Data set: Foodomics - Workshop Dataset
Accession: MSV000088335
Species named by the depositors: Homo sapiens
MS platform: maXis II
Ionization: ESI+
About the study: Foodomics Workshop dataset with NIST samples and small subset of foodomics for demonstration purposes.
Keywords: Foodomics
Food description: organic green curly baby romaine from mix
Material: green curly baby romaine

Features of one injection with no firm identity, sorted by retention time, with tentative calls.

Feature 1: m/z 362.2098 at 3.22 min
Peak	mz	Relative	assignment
1	116.0699	25	C5H10NO2+
2	120.0809	100	C8H10N+
3	121.0858	10
4	136.0777	7
5	219.1483	20
6	260.1536	5
Result: Tentatively Phe-Val-Pro, CC(C)C(NC(=O)C(N)Cc1ccccc1)C(=O)N1CCCC1C(=O)O or a related isomer (C19H27N3O4, [M+H]+). Class: Carboxylic acids and derivatives.
Candidates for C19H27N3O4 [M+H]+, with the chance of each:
  0.09 Phe-Val-Pro, CC(C)C(NC(=O)C(N)Cc1ccccc1)C(=O)N1CCCC1C(=O)O
  0.07 Val-Phe-Pro, CC(C)C(N)C(=O)NC(Cc1ccccc1)C(=O)N1CCCC1C(=O)O
  0.84 none of these

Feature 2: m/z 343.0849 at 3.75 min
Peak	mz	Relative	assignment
1	143.0853	26	C11H11+
2	145.1017	22	C11H13+
3	147.0820	28
4	156.0935	21	C12H12+•
5	161.0960	23	C11H13O+
6	169.1016	40	C13H13+
7	171.0810	31	C12H11O+
8	172.0893	39	C12H12O+•
9	182.0727	30	C13H10O+•
10	187.1120	32	C13H15O+
11	189.1281	35	C13H17O+
12	197.0969	59	C14H13O+
13	199.1120	63	C14H15O+
14	215.1069	31	C14H15O2+
15	217.1223	38	C14H17O2+
16	243.1029	66	C15H15O3+
17	245.1182	100	C15H17O3+
18	263.1276	26	C15H19O4+
Result: Best ion formula, uncertain: C15H19O7S+.

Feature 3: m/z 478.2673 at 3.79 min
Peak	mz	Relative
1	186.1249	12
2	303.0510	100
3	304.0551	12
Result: The ion is C23H36N5O6+. This scan alone may not settle the call. Some main peaks are unassigned, so the spectrum may be mixed.

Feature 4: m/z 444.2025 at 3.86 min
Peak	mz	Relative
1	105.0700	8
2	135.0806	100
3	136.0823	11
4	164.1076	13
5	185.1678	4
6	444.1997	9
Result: Candidate ion formulas, none certain: C24H30NO7+ 0.72. Under C24H30NO7+: peaks explained: 164.1076 C10H14NO+, 135.0806 C9H11O+, 105.0700 C8H9+.

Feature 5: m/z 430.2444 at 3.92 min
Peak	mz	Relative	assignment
1	99.0474	6
2	102.0912	4	C5H12NO+
3	115.0401	12	C5H7O3+ (piece *C(=O)CCC(=O)OC)
4	123.1183	20
5	159.0665	24	C7H11O4+ (piece *CCOC(=O)CCC(=O)OC)
6	216.1243	100	C10H18NO4+
7	217.1283	10
8	242.1406	7	C12H20NO4+
9	267.1202	9
10	430.2445	10	C21H36NO8+ precursor
Result: Likely COC(=O)CCC(=O)OCCN1C(C)(C)CC(OC(=O)CCC(=O)OC)CC1(C)C (C21H35NO8, [M+H]+). Class: Carboxylic acids and derivatives.
Candidates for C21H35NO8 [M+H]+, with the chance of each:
  0.78 COC(=O)CCC(=O)OCCN1C(C)(C)CC(OC(=O)CCC(=O)OC)CC1(C)C
  0.22 none of these

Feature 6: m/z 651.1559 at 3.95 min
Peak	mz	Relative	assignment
1	283.0604	13	C16H11O5+
2	295.0614	20	C17H11O5+
3	313.0702	100	C17H13O6+
4	314.0745	19
5	337.0718	17	C19H13O6+
6	361.0693	5
7	379.0849	9
8	397.0972	6	C14H21O13+
9	439.1057	12	C23H19O9+
10	445.1158	9	C22H21O10+
11	457.1146	12	C23H21O10+
12	475.1275	11	C23H23O11+
13	483.0918	5	C24H19O11+
14	501.1029	23	C24H21O12+
15	502.1077	12
16	519.1160	58	C24H23O13+
17	520.1182	14
18	651.1520	22	C29H31O17+ precursor
Result: Likely Vitexin 6''-O-malonyl 2''-O-xyloside, O=C(O)CC(=O)OCC1OC(c2c(O)cc(O)c3c(=O)cc(-c4ccc(O)cc4)oc23)C(OC2OCC(O)C(O)C2O)C(O)C1O or a close isomer (C29H30O17, [M+H]+).

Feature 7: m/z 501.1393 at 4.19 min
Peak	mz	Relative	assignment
1	107.0505	13
2	143.0861	18	C11H11+
3	167.0863	20	C13H11+
4	171.0813	59	C12H11O+
5	185.0969	35	C13H13O+
6	195.0800	38	C14H11O+
7	196.0870	13
8	197.0954	13
9	199.0763	51	C13H11O2+
10	200.0808	13
11	213.0919	100	C14H13O2+
12	214.0961	26
13	223.0744	33
14	241.0868	67	C15H13O3+
15	242.0909	14
16	259.0975	14	C15H15O4+
17	331.0814	30	C17H15O7+
18	349.0937	13	C17H17O8+
Result: Likely formula C25H24O11 ([M+H]+, ion C25H25O11+).

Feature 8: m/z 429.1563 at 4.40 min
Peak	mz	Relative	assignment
1	107.0503	100	C7H7O+
2	108.0547	12
3	117.0708	9	C9H9+
4	119.0877	8
5	129.0694	17	C10H9+
6	142.0765	9
7	147.0459	9
8	147.0805	35	C10H11O+
9	157.1021	21	C12H13+
10	167.0841	9
11	169.1029	8
12	175.0769	34
13	185.0960	28	C13H13O+
14	195.0817	12	C14H11O+
15	213.0931	27
16	231.1057	13
17	241.0876	15	C15H13O3+
18	259.0954	16
Result: Best ion formula, uncertain: C23H25O8+.

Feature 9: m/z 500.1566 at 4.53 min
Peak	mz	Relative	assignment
1	161.0606	5	C10H9O2+
2	167.0869	9	C13H11+
3	170.0731	5
4	182.0712	6
5	185.0984	20
6	195.0810	17	C14H11O+
7	197.0962	11	C14H13O+
8	198.0665	5
9	199.0761	6	C13H11O2+
10	213.0919	39	C14H13O2+
11	214.0960	7
12	223.0753	10	C15H11O2+
13	241.0865	100	C15H13O3+
14	242.0883	9
15	243.1019	12	C15H15O3+
16	331.0827	10	C17H15O7+
Result: Tentatively lactucopicrin, C=C1C(=O)OC2C3C(COC(=O)C(=O)O)=CC(=O)C3=C(C)CC(OC(=O)Cc3ccc(O)cc3)C12 or a related isomer (C25H22O10, [M+NH4]+). Class: Carboxylic acids and derivatives.
Candidates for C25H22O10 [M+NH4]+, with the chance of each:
  0.18 lactucopicrin, C=C1C(=O)OC2C3C(COC(=O)C(=O)O)=CC(=O)C3=C(C)CC(OC(=O)Cc3ccc(O)cc3)C12
  0.82 none of these

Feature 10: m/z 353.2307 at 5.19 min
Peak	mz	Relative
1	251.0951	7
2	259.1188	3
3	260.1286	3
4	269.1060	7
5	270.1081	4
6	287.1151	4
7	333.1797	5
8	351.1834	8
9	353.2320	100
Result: Best ion formula, uncertain: C18H34NaO5+.

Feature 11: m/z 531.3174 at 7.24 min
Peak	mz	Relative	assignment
1	81.0710	13	C6H9+
2	95.0876	22
3	109.1016	21	C8H13+
4	121.1024	10	C9H13+
5	123.1185	21
6	133.1021	10	C10H13+
7	135.1163	18	C10H15+
8	137.1316	15
9	147.1173	14	C11H15+
10	149.1332	13	C11H17+
11	161.1311	16
12	163.1498	12
13	175.1486	18	C13H19+
14	245.2270	58	C18H29+
15	246.2314	25
16	263.2371	100	C18H31O+
17	264.2440	22
18	337.2737	64	C21H37O3+
Result: Likely formula C27H46O10 ([M+H]+, ion C27H47O10+). Class: Fatty Acyls.
Candidates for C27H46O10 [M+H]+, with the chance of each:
  0.26 CCCCCC=CCC=CCCCCCCCC(=O)OCC(O)COC1OC(C(=O)O)C(O)C(O)C1O
  0.74 none of these

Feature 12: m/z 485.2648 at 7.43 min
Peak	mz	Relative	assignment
1	95.0907	5
2	148.9977	100	C2H7NaO4P+
3	175.1498	5
4	223.0335	7	C5H13NaO6P+
5	337.2733	64
6	338.2766	20
7	485.2657	27	C23H43NaO7P+ precursor
Result: Tentatively CCCCCC=CCC=CCCCCCCCC(=O)OCC(O)COP(=O)(O)OCC or a related isomer (C23H43O7P, [M+Na]+). Class: Glycerophospholipids.
Candidates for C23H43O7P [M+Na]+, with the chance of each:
  0.35 CCCCCC=CCC=CCCCCCCCC(=O)OCC(O)COP(=O)(O)OCC
  0.07 CCCCCC=CCC=CCCCCCCCC(=O)OCC(O)COP(=O)(OC)OC (in silico)
  0.58 none of these

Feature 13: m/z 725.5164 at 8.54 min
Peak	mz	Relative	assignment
1	81.0698	4	C6H9+
2	109.1034	5
3	137.1331	7	C10H17+
4	148.9939	4
5	161.1329	6	C12H17+
6	183.0450	5	C12H7O2+
7	263.2368	17	C18H31O+
8	264.2451	4
9	337.2722	16
10	597.4885	9
11	599.5041	100	C39H67O4+
12	600.5060	46
13	601.5038	10
Result: Likely formula C41H73O8P ([M+H]+, ion C41H74O8P+).
Candidates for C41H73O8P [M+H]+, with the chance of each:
  0.30 CCCCCC=CCC=CCCCCCCCC(=O)OCC(COP(=O)(O)OCC)OC(=O)CCCCCCCC=CCC=CCCCCC
  0.09 CCC=CCC=CCC=CCCCCCCCCCC(=O)OC(COC(=O)CCCCCCCC=CCCCCCC)COP(=O)(O)OCC
  0.61 none of these

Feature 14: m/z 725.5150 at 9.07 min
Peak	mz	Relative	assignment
1	109.1022	5	C8H13+
2	147.1171	4	C11H15+
3	155.0097	4
4	183.0411	7	C5H12O5P+
5	263.2390	9	C18H31O+
6	264.2373	5
7	337.2750	16	C21H37O3+
8	338.2754	5
9	599.5032	100	C39H67O4+
10	600.5073	48
11	601.5086	7
Result: Likely formula C41H73O8P ([M+H]+, ion C41H74O8P+).
Candidates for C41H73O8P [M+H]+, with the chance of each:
  0.30 CCCCCC=CCC=CCCCCCCCC(=O)OCC(COP(=O)(O)OCC)OC(=O)CCCCCCCC=CCC=CCCCCC
  0.09 CCC=CCC=CCC=CCCCCCCCCCC(=O)OC(COC(=O)CCCCCCCC=CCCCCCC)COP(=O)(O)OCC
  0.61 none of these

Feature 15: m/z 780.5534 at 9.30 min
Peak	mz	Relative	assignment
1	86.0983	6
2	146.9824	83	C2H5NaO4P+
3	184.0741	100
4	337.1617	4
5	465.2384	7	C23H39NaO6P+
6	575.5046	32
7	576.5071	10
8	577.5120	4
9	597.4862	64
10	598.4893	25
11	599.5009	8	C37H68NaO4+
12	721.4766	55	C39H71NaO8P+
13	722.4775	18
14	723.4868	5
15	777.5686	5
16	778.5726	7
17	780.5502	81	C42H80NNaO8P+ precursor
Result: Best ion formula, uncertain: C42H80NNaO8P+. Class: Glycerophospholipids.
